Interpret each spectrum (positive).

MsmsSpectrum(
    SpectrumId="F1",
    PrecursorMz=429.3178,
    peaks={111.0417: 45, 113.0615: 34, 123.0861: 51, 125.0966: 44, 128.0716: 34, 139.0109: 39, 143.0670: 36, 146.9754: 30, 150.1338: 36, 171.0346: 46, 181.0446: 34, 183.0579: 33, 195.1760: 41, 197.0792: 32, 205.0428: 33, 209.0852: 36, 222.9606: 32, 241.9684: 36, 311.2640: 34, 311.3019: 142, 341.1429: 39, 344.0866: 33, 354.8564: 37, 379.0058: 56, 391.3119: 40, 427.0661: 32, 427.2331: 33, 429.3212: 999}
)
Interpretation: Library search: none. No formula scored well. By mass alone: 128.0716 C6H10NO2+, 125.0966 C8H13O+. Elutes at 5.8 min.

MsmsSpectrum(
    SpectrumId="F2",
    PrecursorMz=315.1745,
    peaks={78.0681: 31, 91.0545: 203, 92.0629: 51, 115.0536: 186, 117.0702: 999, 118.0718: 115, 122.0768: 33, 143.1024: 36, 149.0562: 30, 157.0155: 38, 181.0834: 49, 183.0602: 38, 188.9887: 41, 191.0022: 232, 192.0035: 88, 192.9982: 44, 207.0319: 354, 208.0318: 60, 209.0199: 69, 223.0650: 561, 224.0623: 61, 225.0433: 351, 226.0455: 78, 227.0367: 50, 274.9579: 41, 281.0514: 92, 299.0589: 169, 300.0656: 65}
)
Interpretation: Reads as metal adduct ion. Estimated probability 0.62. Elutes at 5.9 min.

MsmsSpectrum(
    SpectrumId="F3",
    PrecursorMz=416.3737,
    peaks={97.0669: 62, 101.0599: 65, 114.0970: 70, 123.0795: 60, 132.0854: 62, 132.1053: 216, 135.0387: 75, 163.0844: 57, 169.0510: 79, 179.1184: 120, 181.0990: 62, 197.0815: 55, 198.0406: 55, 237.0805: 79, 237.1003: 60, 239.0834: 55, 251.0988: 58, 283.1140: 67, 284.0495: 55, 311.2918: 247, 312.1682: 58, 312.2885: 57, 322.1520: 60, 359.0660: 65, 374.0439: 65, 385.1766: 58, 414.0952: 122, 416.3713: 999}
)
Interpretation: Ion formula probably C24H50NO4+. This scan alone may not settle the call. Elutes at 5.9 min.

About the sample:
Species: Eggerthella lenta
Instrument: maXis
Preparation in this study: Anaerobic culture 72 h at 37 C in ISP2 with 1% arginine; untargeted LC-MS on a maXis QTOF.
Sample metadata: strain: DSM11863; method: maXis; setting: anaerobic, 37 C; medium: ISP2 with 1% arginine; time: 72 h
Dataset: UCSF E lenta cultures of 30 isolates
MassIVE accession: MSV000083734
